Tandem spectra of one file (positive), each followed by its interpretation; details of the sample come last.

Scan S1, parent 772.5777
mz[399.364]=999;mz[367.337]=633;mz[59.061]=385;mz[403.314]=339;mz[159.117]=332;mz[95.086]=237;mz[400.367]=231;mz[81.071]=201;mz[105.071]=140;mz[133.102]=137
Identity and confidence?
Low-mass fragments fit 159.117 C12H15+, 133.102 C10H13+, 105.071 C8H9+, 95.086 C7H11+, 81.071 C6H9+, 59.061 C2H7N2+. RT = 948 s

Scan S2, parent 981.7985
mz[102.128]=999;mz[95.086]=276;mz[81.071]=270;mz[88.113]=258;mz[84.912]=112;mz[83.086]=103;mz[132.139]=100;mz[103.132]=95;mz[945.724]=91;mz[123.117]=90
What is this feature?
Low-mass fragments fit 132.139 C7H18NO+, 123.117 C9H15+, 102.128 C6H16N+, 95.086 C7H11+, 88.113 C5H14N+, 83.086 C6H11+, 81.071 C6H9+. RT = 948 s

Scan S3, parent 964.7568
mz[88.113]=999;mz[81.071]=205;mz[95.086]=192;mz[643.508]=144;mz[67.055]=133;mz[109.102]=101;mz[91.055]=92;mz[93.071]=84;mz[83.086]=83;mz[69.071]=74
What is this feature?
Tentative composition C58H103NNaO8+. Another ion of the same compound would help confirm this. RT = 943 s.
Annotated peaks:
67.055 = C5H7+
69.071 = C5H9+
81.071 = C6H9+
83.086 = C6H11+
88.113 = C5H14N+
91.055 = C7H7+
93.071 = C7H9+
95.086 = C7H11+
109.102 = C8H13+
643.508 = C42H68NaO3+

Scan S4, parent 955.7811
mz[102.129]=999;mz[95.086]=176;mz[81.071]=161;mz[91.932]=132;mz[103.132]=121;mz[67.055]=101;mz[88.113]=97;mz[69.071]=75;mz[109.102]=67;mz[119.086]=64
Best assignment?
Tentative composition C61H104NaO6+. Another ion of the same compound would help confirm this. Some main peaks are unassigned, so the spectrum may be mixed. RT = 942 s

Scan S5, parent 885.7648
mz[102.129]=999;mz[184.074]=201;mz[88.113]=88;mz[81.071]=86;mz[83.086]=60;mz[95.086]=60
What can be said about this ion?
Tentative composition C55H101N2O6+. Another ion of the same compound would help confirm this. RT = 949 s.
Annotated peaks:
81.071 = C6H9+
83.086 = C6H11+
88.113 = C5H14N+
95.086 = C7H11+
102.129 = C6H16N+

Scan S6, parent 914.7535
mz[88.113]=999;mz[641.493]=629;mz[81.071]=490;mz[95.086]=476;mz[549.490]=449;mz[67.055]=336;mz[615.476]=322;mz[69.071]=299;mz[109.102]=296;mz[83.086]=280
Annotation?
Low-mass fragments fit 109.102 C8H13+, 95.086 C7H11+, 88.113 C5H14N+, 83.086 C6H11+, 81.071 C6H9+, 69.071 C5H9+, 67.055 C5H7+. RT = 949 s

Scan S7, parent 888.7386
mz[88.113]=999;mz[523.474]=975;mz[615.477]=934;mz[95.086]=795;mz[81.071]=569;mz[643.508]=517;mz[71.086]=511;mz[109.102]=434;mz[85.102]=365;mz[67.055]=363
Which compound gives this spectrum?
Low-mass fragments fit 109.102 C8H13+, 95.086 C7H11+, 88.113 C5H14N+, 85.102 C6H13+, 81.071 C6H9+, 71.086 C5H11+, 67.055 C5H7+. RT = 947 s

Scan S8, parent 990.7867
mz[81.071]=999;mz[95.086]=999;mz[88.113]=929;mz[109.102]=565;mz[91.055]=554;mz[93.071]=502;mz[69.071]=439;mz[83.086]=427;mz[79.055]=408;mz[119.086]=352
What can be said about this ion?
Low-mass fragments fit 119.086 C9H11+, 109.102 C8H13+, 95.086 C7H11+, 93.071 C7H9+, 91.055 C7H7+, 88.113 C5H14N+, 83.086 C6H11+, 81.071 C6H9+, 79.055 C6H7+, 69.071 C5H9+. Often a marker: 91.055 (benzyl or tropylium); isomers are possible. RT = 943 s

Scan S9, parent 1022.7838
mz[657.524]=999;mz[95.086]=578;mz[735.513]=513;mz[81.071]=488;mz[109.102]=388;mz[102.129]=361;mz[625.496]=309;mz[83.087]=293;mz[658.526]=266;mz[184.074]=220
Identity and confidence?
Low-mass fragments fit 109.102 C8H13+, 102.129 C6H16N+, 95.086 C7H11+, 83.087 C6H11+, 81.071 C6H9+. RT = 942 s

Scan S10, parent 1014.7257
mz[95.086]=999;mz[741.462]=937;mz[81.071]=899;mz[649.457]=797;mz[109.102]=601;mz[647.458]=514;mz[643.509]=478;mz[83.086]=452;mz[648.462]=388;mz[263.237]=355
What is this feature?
Low-mass fragments fit 109.102 C8H13+, 95.086 C7H11+, 83.086 C6H11+, 81.071 C6H9+. RT = 948 s

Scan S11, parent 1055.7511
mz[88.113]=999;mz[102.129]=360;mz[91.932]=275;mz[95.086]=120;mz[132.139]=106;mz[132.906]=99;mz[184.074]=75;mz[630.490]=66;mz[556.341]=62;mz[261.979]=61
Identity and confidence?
Low-mass fragments fit 132.139 C7H18NO+, 102.129 C6H16N+, 95.086 C7H11+, 88.113 C5H14N+. RT = 946 s

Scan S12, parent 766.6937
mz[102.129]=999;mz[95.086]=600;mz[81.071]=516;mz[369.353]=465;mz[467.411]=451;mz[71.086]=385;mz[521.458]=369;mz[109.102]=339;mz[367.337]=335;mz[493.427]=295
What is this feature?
Tentative composition C47H92NO6+. Class: Glycerolipids. RT = 946 s.
Annotated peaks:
71.086 = C5H11+
81.071 = C6H9+
95.086 = C7H11+
109.102 = C8H13+
367.337 = C27H43+
369.353 = C27H45+
467.411 = C29H55O4+
493.427 = C31H57O4+
521.458 = C33H61O4+

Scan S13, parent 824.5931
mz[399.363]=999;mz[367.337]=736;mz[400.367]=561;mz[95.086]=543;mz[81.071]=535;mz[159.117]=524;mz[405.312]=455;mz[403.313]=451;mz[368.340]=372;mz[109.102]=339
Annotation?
Low-mass fragments fit 159.117 C12H15+, 109.102 C8H13+, 95.086 C7H11+, 81.071 C6H9+. RT = 948 s

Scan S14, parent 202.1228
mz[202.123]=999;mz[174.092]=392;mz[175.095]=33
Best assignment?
[M+H]+ of C13H15NO; best candidate, uncertain: 6-ethoxy-2,4-dimethylquinoline, CCOc1ccc2nc(C)cc(C)c2c1. RT = 945 s.
Annotated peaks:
174.092 = C11H12NO+ (loss of C2H4)
202.123 = C13H16NO+ (precursor)
Candidates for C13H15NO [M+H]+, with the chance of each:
6-ethoxy-2,4-dimethylquinoline, CCOc1ccc2nc(C)cc(C)c2c1 66%
something else 34%

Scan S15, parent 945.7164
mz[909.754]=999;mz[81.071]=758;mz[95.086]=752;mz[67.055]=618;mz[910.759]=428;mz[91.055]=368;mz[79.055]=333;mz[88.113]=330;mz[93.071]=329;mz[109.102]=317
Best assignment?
Low-mass fragments fit 109.102 C8H13+, 95.086 C7H11+, 93.071 C7H9+, 91.055 C7H7+, 88.113 C5H14N+, 81.071 C6H9+, 79.055 C6H7+, 67.055 C5H7+. Often a marker: 91.055 (benzyl or tropylium); isomers are possible. RT = 948 s

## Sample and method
Sample origin: Homo sapiens
Mass spectrometer: Q-Exactive
Preparation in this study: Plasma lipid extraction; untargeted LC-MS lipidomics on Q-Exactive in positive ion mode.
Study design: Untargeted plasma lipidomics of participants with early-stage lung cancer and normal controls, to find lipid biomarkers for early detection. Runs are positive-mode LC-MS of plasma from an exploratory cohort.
Material: plasma
Method: positive mode LC-MS, Q-Exactive
Clinical group: normal control
Dataset: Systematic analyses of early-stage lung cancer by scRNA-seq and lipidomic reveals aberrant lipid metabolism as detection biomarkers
